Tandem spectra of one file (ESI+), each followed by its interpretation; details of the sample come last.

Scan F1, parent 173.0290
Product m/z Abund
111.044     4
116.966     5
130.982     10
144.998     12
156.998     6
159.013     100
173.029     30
Mass differences fit C2H4 to 144.998, C3H6 to 130.982. No confident formula. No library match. RT 19.3 min.

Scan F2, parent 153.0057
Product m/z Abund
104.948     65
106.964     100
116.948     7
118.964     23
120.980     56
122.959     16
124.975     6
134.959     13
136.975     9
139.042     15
Likely inorganic or metal-containing ion. RT 19.3 min.

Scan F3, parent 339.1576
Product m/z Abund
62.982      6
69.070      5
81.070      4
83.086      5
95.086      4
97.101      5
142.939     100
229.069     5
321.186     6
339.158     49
Small ions: 83.086 C6H11+, 69.070 C5H9+. No confident formula. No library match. RT 19.3 min.

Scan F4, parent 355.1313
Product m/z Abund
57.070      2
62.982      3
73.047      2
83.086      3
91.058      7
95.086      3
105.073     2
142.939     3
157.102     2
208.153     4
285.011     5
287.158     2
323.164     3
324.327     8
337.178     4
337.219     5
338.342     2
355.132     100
Small ions: 157.102 C12H13+, 95.086 C7H11+, 83.086 C6H11+, 57.070 C4H9+. No confident formula. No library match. RT 19.3 min.

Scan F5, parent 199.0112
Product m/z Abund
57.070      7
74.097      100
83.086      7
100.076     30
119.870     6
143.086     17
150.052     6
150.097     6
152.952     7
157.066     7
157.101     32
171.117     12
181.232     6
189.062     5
Reads as nickel adduct ion (NiC4H13O5+). A better scan would help confirm this. RT 19.4 min.

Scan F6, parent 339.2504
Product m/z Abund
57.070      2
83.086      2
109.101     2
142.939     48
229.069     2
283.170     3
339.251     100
Tentative composition C18H36NaO4+. A better scan would help confirm this. RT 19.4 min.

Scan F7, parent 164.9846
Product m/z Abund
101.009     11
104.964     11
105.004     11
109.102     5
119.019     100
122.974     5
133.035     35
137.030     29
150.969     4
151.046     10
Mass differences fit C2H4O2 to 104.964. No confident formula. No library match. RT 19.4 min.

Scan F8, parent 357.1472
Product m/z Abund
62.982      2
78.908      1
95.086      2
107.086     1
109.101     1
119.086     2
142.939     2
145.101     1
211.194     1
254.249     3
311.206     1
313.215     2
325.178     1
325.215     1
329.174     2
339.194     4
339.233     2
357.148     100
Small ions: 145.101 C11H13+, 119.086 C9H11+, 109.101 C8H13+, 107.086 C8H11+, 95.086 C7H11+. No confident formula. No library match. RT 19.4 min.

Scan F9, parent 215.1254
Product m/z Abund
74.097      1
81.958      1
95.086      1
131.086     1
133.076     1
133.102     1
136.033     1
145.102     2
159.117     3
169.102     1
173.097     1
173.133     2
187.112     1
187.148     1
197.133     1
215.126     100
Small ions: 133.076 C8H9N2+, 74.097 C4H12N+. No confident formula. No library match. RT 19.4 min.

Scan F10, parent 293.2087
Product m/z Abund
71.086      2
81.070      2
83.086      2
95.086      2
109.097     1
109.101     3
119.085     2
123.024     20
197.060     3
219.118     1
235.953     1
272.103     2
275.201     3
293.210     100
Tentative composition C16H30NaO3+. This ion alone may not settle the call. RT 19.5 min.

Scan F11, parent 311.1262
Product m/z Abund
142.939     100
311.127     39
Tentative composition C17H20NaO4+. This ion alone may not settle the call. Much of the strong signal is not assigned to this ion. RT 19.5 min.

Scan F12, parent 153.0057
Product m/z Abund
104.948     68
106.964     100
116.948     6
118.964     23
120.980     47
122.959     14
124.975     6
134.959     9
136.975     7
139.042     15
Likely inorganic or metal-containing ion. RT 19.5 min.

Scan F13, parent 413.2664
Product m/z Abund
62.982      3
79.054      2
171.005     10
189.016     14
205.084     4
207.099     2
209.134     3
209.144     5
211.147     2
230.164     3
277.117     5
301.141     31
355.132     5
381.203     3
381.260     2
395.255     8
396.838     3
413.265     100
[M+Na]+ of C24H38O4; a weak lead is Diisooctyl phthalate, CC(C)CCCCCOC(=O)c1ccccc1C(=O)OCCCCCC(C)C or something close to it. RT 19.5 min.
Fragment ions: 413.265 C24H38NaO4+ (precursor) | 395.255 C24H36NaO3+ (loss of H2O) | 301.141 C16H22NaO4+ | 205.084 C10H14NaO3+ | 189.016 C8H6NaO4+ | 79.054 C6H7+
Candidates for C24H38O4 [M+Na]+, with the chance of each: 0.30 Dioctyl Phthalate, CCCCCCCCOC(=O)c1ccccc1C(=O)OCCCCCCCC | 0.25 Diisooctyl phthalate, CC(C)CCCCCOC(=O)c1ccccc1C(=O)OCCCCCC(C)C | 0.06 CCCCCCC(C)OC(=O)c1ccccc1C(=O)OC(C)CCCCCC | 0.39 not listed

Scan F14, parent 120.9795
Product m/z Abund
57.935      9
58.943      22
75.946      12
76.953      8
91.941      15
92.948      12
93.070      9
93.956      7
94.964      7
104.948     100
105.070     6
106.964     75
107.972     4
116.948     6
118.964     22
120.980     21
Likely inorganic or metal-containing ion. RT 19.5 min.

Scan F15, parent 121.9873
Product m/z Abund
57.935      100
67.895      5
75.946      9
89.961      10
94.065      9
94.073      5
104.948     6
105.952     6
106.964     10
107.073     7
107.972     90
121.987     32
Likely inorganic or metal-containing ion. RT 19.5 min.

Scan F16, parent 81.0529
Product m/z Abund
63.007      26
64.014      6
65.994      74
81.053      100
Tentative composition C5H6N+. The selected precursor is its M+1 isotope peak. RT 19.5 min.

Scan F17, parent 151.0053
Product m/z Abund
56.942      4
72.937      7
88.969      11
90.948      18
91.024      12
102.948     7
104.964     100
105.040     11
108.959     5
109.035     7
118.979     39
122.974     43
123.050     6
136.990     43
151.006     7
Reads as iron adduct ion (FeC3H11O3+). RT 19.5 min.

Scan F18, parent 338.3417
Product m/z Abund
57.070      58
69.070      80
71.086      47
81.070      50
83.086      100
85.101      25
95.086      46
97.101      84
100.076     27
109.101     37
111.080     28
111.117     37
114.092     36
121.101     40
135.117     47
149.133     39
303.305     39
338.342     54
Likely formula C22H43NO ([M+H]+, ion C22H44NO+). RT 19.5 min.
Fragment ions: 338.342 C22H44NO+ (precursor) | 303.305 C22H39+ (loss of H2O + NH3) | 149.133 C11H17+ | 135.117 C10H15+ | 121.101 C9H13+ | 114.092 C6H12NO+ | 111.117 C8H15+ | 111.080 C7H11O+ | 109.101 C8H13+ | 100.076 C5H10NO+ | 97.101 C7H13+ | 95.086 C7H11+ | 85.101 C6H13+ | 83.086 C6H11+ | 81.070 C6H9+ | 71.086 C5H11+ | 69.070 C5H9+ | 57.070 C4H9+

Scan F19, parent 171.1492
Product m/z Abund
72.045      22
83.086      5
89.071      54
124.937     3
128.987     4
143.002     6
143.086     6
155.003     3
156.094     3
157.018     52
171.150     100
[M+H]+ of C9H18N2O; best candidate, uncertain: 3-Cyclohexyl-1,1-dimethylurea, CN(C)C(=O)NC1CCCCC1. RT 19.5 min.
Fragment ions: 171.150 C9H19N2O+ (precursor) | 89.071 C3H9N2O+ (loss of C6H10) | 83.086 C6H11+ (loss of C3H8N2O) | 72.045 C3H6NO+ (loss of C6H13N)
Candidates for C9H18N2O [M+H]+, with the chance of each: 0.52 3-Cyclohexyl-1,1-dimethylurea, CN(C)C(=O)NC1CCCCC1 | 0.48 not listed

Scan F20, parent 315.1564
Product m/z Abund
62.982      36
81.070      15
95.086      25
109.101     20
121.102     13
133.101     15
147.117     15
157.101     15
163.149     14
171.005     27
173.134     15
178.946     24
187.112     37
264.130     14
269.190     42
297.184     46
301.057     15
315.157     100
Tentative composition C17H24NaO4+. RT 19.6 min.
Fragment ions: 315.157 C17H24NaO4+ (precursor) | 187.112 C13H15O+ | 163.149 C12H19+ | 157.101 C12H13+ | 147.117 C11H15+ | 133.101 C10H13+ | 121.102 C9H13+ | 109.101 C8H13+ | 95.086 C7H11+ | 81.070 C6H9+

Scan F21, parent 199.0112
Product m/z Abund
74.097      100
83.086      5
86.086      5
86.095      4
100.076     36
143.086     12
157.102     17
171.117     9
Reads as nickel adduct ion (NiC4H13O5+). A better scan would help confirm this. RT 19.6 min.

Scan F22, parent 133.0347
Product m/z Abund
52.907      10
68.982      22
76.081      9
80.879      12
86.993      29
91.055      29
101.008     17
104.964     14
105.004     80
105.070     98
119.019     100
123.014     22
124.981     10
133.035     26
Reads as magnesium adduct ion (MgC3H9O4+). RT 19.6 min.

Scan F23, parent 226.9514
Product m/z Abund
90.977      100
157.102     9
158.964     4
Reads as salt cluster ion (C3HO4F3Na3+). RT 19.6 min.

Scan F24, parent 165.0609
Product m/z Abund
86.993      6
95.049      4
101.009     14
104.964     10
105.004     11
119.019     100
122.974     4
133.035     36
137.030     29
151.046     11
Reads as magnesium adduct ion (MgC4H13O5+). RT 19.6 min.

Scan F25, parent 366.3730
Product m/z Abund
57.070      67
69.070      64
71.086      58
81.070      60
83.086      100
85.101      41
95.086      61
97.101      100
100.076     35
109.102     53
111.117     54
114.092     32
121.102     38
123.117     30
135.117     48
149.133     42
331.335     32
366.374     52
Likely formula C24H47NO ([M+H]+, ion C24H48NO+). RT 19.6 min.
Fragment ions: 366.374 C24H48NO+ (precursor) | 331.335 C24H43+ (loss of H2O + NH3) | 149.133 C11H17+ | 135.117 C10H15+ | 123.117 C9H15+ | 121.102 C9H13+ | 114.092 C6H12NO+ | 111.117 C8H15+ | 109.102 C8H13+ | 100.076 C5H10NO+ | 97.101 C7H13+ | 95.086 C7H11+ | 85.101 C6H13+ | 83.086 C6H11+ | 81.070 C6H9+ | 71.086 C5H11+ | 69.070 C5H9+ | 57.070 C4H9+

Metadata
MS platform: Q Exactive HF
Method: LC-HRMS Q Exactive HF, positive mode
Material: river surface water
Setting: river, Luxembourg monitoring
Extract: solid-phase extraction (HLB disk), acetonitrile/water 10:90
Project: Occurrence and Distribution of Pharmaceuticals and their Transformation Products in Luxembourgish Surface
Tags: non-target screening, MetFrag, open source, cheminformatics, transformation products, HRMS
